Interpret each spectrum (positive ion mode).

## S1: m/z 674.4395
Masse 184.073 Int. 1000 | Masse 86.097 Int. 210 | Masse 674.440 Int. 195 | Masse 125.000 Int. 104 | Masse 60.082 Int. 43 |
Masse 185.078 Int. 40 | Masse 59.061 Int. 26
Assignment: Best ion formula, uncertain: C35H65NO9P+. Likely class: Glycerophospholipids. Confidence 0.90. It comes off at 147 s.
Annotated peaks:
674.440 = precursor
125.000 = C2H6O4P+
86.097 = C5H12N+
60.082 = C3H10N+

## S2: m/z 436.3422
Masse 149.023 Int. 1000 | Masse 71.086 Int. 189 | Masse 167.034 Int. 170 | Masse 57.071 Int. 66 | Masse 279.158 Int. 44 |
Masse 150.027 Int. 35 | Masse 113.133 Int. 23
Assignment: Ion C26H46NO4+, likely [M+NH4]+ of C26H42O4; structure open. Likely class: Benzene and substituted derivatives. Confidence 0.93. It comes off at 163 s.
Ranked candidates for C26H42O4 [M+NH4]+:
Dinonyl phthalate, CCCCCCCCCOC(=O)c1ccccc1C(=O)OCCCCCCCCC (11%)
Octyl decyl phthalate, CCCCCCCCCCOC(=O)c1ccccc1C(=O)OCCCCCCCC (5%)
1-O-heptyl 2-O-undecyl benzene-1,2-dicarboxylate, CCCCCCCCCCCOC(=O)c1ccccc1C(=O)OCCCCCCC (4%)
bis(2-ethylheptyl) benzene-1,2-dicarboxylate, CCCCCC(CC)COC(=O)c1ccccc1C(=O)OCC(CC)CCCCC (3%)
not listed (77%)
Annotated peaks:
279.158 = C16H23O4+
167.034 = C8H7O4+
149.023 = C8H5O3+
71.086 = C5H11+
57.071 = C4H9+

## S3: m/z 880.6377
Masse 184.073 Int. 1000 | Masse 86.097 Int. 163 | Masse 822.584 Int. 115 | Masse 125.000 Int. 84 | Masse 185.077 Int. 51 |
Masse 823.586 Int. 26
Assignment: Tentatively the lipid PC 42:6;O (C50H88NO9P, [M+H]+). The selected precursor is its M+2 isotope peak. Confidence 0.58. It comes off at 169 s.

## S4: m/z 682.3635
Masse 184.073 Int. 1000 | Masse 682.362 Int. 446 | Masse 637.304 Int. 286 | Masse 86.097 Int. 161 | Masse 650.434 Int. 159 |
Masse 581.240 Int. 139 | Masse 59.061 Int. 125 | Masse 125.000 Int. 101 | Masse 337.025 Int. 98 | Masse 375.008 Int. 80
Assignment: Small ions: 86.097 C5H12N+, 59.061 C2H7N2+. It comes off at 162 s.

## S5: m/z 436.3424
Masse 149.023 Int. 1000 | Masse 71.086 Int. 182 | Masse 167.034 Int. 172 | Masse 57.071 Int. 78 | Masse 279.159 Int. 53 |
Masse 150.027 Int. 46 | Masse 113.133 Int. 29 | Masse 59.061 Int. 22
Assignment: Ion C26H46NO4+, likely [M+NH4]+ of C26H42O4; structure open. Likely class: Benzene and substituted derivatives. Confidence 0.93. It comes off at 173 s.
Ranked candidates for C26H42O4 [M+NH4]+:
Dinonyl phthalate, CCCCCCCCCOC(=O)c1ccccc1C(=O)OCCCCCCCCC (11%)
Octyl decyl phthalate, CCCCCCCCCCOC(=O)c1ccccc1C(=O)OCCCCCCCC (5%)
1-O-heptyl 2-O-undecyl benzene-1,2-dicarboxylate, CCCCCCCCCCCOC(=O)c1ccccc1C(=O)OCCCCCCC (4%)
bis(2-ethylheptyl) benzene-1,2-dicarboxylate, CCCCCC(CC)COC(=O)c1ccccc1C(=O)OCC(CC)CCCCC (3%)
not listed (77%)
Annotated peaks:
279.159 = C16H23O4+
167.034 = C8H7O4+
149.023 = C8H5O3+
71.086 = C5H11+
57.071 = C4H9+

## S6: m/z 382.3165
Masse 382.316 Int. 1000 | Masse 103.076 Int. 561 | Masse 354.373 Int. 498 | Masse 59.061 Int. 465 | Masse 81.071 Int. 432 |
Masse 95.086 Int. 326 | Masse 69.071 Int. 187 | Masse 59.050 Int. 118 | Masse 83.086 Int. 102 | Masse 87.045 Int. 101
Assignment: Small ions: 95.086 C7H11+, 87.045 C4H7O2+, 83.086 C6H11+, 81.071 C6H9+, 69.071 C5H9+, 59.061 C2H7N2+, 59.050 C3H7O+. It comes off at 170 s.

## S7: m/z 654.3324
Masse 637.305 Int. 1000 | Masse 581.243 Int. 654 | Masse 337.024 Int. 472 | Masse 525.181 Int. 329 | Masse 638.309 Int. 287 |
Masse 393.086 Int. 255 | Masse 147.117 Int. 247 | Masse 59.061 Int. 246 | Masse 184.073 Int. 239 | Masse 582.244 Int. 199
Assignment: Best ion formula, uncertain: C33H54NO8P2+. Confidence 0.77. It comes off at 168 s.
Annotated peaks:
637.305 = C33H51O8P2+
581.243 = C29H43O8P2+
525.181 = C25H35O8P2+
393.086 = C15H23O8P2+
337.024 = C11H15O8P2+
147.117 = C11H15+

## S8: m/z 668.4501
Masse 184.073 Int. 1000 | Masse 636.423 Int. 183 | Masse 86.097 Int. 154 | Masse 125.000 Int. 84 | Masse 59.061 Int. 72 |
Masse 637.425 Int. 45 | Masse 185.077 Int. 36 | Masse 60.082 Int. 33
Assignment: Ion C33H67NO10P+, likely [M+H]+ of C33H66NO10P; structure open. Likely class: Glycerophospholipids. Confidence 0.87. It comes off at 163 s.
Ranked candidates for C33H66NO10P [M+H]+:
CCCCCCCCCCCCCCCCCC(=O)OCC(COP(=O)([O-])OCC[N+](C)(C)C)OC(=O)CCCC(OC)OC (in silico) (7%)
not listed (93%)
Annotated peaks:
636.423 = C32H63NO9P+
125.000 = C2H6O4P+
86.097 = C5H12N+

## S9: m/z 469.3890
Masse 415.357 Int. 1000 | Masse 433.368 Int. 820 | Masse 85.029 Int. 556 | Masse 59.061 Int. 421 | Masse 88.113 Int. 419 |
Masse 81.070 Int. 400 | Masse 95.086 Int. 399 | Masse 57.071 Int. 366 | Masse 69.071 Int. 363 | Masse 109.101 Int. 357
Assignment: Small ions: 109.101 C8H13+, 95.086 C7H11+, 88.113 C5H14N+, 85.029 C4H5O2+, 81.070 C6H9+, 69.071 C5H9+, 59.061 C2H7N2+, 57.071 C4H9+. It comes off at 180 s.

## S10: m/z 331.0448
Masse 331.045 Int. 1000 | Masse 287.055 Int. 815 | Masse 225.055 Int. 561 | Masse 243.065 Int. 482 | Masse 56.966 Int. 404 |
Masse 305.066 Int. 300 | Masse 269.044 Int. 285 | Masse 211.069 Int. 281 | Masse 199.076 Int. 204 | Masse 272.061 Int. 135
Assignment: Losses from the precursor: CO2 to 287.055. It comes off at 151 s.

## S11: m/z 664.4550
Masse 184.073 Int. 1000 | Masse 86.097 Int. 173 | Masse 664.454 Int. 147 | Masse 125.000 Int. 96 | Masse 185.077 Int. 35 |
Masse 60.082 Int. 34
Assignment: Likely the lipid PC 26:1;O (C34H66NO9P, [M+H]+). Confidence 0.78. It comes off at 144 s.
Annotated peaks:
664.454 = precursor
125.000 = C2H6O4P+
86.097 = C5H12N+

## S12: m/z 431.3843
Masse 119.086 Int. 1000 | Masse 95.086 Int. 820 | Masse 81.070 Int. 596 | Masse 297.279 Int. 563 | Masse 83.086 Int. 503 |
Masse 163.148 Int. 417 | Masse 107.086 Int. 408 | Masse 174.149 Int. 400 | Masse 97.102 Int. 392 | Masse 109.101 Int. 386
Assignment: Tentative formulas, best first: C24H51N2O4+ (100% of fragment height). Small ions: 163.148 C12H19+, 119.086 C9H11+, 109.101 C8H13+, 107.086 C8H11+, 97.102 C7H13+, 95.086 C7H11+, 83.086 C6H11+, 81.070 C6H9+. It comes off at 164 s.

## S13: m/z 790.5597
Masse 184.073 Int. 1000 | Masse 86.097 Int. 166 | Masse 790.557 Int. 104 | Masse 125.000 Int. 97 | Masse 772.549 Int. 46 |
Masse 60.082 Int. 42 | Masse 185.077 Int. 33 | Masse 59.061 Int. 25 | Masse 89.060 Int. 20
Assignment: Tentatively the lipid PC 34:2;O2 (C42H80NO10P, [M+H]+). Confidence 0.63. It comes off at 175 s.
Annotated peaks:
790.557 = precursor
772.549 = C42H79NO9P+
125.000 = C2H6O4P+
86.097 = C5H12N+
60.082 = C3H10N+

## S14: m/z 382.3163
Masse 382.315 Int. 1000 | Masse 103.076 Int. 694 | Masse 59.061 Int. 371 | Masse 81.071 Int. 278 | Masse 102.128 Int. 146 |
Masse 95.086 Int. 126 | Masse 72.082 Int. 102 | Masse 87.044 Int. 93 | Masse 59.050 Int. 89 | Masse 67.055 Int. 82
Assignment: Tentative formulas, best first: C20H40N5O2+ (88% of fragment height). Small ions: 102.128 C6H16N+, 95.086 C7H11+, 87.044 C4H7O2+, 81.071 C6H9+, 72.082 C4H10N+, 67.055 C5H7+, 59.061 C2H7N2+, 59.050 C3H7O+. It comes off at 159 s.

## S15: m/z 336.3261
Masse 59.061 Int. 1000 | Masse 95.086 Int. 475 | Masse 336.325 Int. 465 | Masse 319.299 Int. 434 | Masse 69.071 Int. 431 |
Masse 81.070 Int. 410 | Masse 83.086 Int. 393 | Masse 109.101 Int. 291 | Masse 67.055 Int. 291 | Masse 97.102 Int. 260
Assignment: Best ion formula, uncertain: C22H42NO+. A better scan would help confirm this. Confidence 0.90. It comes off at 174 s.
Annotated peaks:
336.325 = precursor
319.299 = C22H39O+
109.101 = C8H13+
97.102 = C7H13+
95.086 = C7H11+
83.086 = C6H11+
81.070 = C6H9+
69.071 = C5H9+
67.055 = C5H7+

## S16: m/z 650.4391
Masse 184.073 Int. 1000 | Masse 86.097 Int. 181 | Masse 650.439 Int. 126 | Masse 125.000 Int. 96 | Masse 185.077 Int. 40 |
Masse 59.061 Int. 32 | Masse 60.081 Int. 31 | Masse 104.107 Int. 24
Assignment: Likely the lipid PC 25:1;O (C33H65NO9P, [M]+). Confidence 0.70. It comes off at 142 s.
Annotated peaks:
650.439 = precursor
125.000 = C2H6O4P+
86.097 = C5H12N+

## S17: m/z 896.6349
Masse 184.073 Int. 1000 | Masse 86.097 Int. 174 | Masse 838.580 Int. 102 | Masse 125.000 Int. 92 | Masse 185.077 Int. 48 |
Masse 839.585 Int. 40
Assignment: [M+H]+ of C50H90NO10P; a weak lead is CCCCCc1oc(CCCCCCCCCCCCC(=O)OC(COC(=O)CCCCCCCC=CCC2OC2CCCCC)COP(=O)([O-])OCC[N+](C)(C)C)c(C)c1C or something close to it. Likely class: Glycerophospholipids. Confidence 0.51. It comes off at 165 s.
Annotated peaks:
838.580 = C47H83O10P+•
125.000 = C2H6O4P+
86.097 = C5H12N+

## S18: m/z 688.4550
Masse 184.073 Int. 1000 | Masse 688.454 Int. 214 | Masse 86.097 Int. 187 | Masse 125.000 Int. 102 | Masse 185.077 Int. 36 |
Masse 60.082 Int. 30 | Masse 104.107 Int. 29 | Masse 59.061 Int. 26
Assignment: Best ion formula, uncertain: C36H67NO9P+. Likely class: Glycerophospholipids. Confidence 0.88. It comes off at 152 s.
Annotated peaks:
688.454 = precursor
125.000 = C2H6O4P+
86.097 = C5H12N+

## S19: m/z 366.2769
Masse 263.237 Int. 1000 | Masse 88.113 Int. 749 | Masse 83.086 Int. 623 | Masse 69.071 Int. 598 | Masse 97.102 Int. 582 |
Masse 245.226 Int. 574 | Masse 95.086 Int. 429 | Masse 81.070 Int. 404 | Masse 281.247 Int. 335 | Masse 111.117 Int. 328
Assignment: Best ion formula, uncertain: C19H41ClNO3+. Another ion of the same compound would help confirm this. Confidence 0.66. It comes off at 151 s.
Annotated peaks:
111.117 = C8H15+
97.102 = C7H13+
95.086 = C7H11+
83.086 = C6H11+
81.070 = C6H9+
69.071 = C5H9+

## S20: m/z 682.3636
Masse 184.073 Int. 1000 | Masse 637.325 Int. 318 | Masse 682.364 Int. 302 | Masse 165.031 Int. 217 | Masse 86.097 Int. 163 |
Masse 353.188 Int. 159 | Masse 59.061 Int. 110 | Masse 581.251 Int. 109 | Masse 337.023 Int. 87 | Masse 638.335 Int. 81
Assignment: Small ions: 86.097 C5H12N+, 59.061 C2H7N2+. It comes off at 152 s.

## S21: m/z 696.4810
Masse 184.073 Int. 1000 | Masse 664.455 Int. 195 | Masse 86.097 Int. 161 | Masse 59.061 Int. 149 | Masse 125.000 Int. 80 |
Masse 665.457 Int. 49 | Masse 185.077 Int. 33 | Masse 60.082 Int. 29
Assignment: Best ion formula, uncertain: C35H71NO10P+. Another ion of the same compound would help confirm this. Confidence 0.71. It comes off at 151 s.
Annotated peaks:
664.455 = C34H67NO9P+
125.000 = C2H6O4P+
86.097 = C5H12N+

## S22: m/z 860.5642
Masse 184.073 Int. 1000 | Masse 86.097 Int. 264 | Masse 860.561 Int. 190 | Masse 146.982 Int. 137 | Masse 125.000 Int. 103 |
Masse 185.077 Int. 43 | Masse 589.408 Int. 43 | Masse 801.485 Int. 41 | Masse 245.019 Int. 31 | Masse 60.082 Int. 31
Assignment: Best ion formula, uncertain: C43H84NNaO12P+. Another ion of the same compound would help confirm this. Confidence 0.69. It comes off at 160 s.
Annotated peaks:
860.561 = precursor
146.982 = C2H5NaO4P+
86.097 = C5H12N+

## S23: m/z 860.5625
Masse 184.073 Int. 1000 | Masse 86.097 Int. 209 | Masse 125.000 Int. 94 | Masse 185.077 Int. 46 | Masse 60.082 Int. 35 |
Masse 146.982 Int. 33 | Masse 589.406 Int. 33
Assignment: Best ion formula, uncertain: C43H84NNaO12P+. Another ion of the same compound would help confirm this. Confidence 0.71. It comes off at 170 s.
Annotated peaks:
86.097 = C5H12N+

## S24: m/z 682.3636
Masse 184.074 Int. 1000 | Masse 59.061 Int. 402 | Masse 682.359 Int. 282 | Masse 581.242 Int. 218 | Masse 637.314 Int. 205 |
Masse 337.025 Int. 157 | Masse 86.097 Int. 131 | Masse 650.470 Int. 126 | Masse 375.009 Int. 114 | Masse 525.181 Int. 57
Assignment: Small ions: 86.097 C5H12N+, 59.061 C2H7N2+. It comes off at 173 s.

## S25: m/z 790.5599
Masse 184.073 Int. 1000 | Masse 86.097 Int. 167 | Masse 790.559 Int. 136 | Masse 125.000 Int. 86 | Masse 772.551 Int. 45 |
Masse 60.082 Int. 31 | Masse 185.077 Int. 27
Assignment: Tentatively the lipid PC 34:2;O2 (C42H80NO10P, [M+H]+). Confidence 0.64. It comes off at 165 s.
Annotated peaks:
790.559 = precursor
772.551 = C42H79NO9P+
125.000 = C2H6O4P+
86.097 = C5H12N+

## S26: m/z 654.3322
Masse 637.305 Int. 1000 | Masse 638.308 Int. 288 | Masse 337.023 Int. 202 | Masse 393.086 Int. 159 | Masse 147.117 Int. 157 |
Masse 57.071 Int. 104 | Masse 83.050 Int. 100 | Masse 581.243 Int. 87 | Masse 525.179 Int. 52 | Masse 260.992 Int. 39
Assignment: [M+NH4]+ of C33H50O8P2; best candidate, uncertain: CC(C)(C)c1ccc(OP2(=O)OCC3(CO2)COP(=O)(Oc2ccc(C(C)(C)C)cc2C(C)(C)C)OC3)c(C(C)(C)C)c1. Confidence 0.63. It comes off at 158 s.
Ranked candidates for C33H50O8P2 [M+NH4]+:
CC(C)(C)c1ccc(OP2(=O)OCC3(CO2)COP(=O)(Oc2ccc(C(C)(C)C)cc2C(C)(C)C)OC3)c(C(C)(C)C)c1 (63%)
not listed (37%)
Annotated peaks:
637.305 = C33H51O8P2+
581.243 = C29H43O8P2+
525.179 = C25H35O8P2+
393.086 = C15H23O8P2+
147.117 = C11H15+
83.050 = C5H7O+
57.071 = C4H9+

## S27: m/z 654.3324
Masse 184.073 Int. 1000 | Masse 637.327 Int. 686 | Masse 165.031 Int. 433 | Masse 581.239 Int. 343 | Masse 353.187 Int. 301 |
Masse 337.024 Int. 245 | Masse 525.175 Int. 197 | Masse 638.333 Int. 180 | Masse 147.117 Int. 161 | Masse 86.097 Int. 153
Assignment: Best ion formula, uncertain: C33H54NO8P2+. A better scan would help confirm this. Confidence 0.80. It comes off at 148 s.
Annotated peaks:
637.327 = C33H53NO7P2+•
353.187 = C19H30O4P+
337.024 = C11H15O8P2+
165.031 = C5H10O4P+
147.117 = C11H15+

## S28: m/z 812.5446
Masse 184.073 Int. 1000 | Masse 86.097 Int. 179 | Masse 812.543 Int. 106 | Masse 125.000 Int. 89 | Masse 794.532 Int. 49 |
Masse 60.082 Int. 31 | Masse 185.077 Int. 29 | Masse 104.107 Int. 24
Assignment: Best ion formula, uncertain: C44H79NO10P+. Likely class: Glycerophospholipids. A better scan would help confirm this. Confidence 0.85. It comes off at 178 s.
Annotated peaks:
812.543 = precursor
794.532 = C44H77NO9P+
125.000 = C2H6O4P+
86.097 = C5H12N+

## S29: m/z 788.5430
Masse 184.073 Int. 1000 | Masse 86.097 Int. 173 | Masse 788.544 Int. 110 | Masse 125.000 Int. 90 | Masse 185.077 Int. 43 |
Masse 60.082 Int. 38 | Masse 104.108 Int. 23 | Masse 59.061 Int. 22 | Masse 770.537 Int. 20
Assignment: Likely the lipid PS 36:2 (C42H78NO10P, [M+H]+). Confidence 0.85. It comes off at 157 s.
Annotated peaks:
788.544 = precursor
125.000 = C2H6O4P+
86.097 = C5H12N+

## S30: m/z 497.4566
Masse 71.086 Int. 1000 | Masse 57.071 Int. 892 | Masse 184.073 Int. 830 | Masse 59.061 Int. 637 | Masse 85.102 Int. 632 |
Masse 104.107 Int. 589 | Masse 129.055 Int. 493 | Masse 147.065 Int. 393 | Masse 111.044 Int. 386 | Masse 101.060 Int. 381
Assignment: Small ions: 104.107 C5H14NO+, 85.102 C6H13+, 71.086 C5H11+, 59.061 C2H7N2+, 57.071 C4H9+. It comes off at 163 s.

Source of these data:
Species: Homo sapiens
Extract: chloroform/methanol (2:1)
Material: plasma
Dataset: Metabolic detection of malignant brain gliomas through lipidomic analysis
Tags: Malignant brain gliomas, Lipidomics
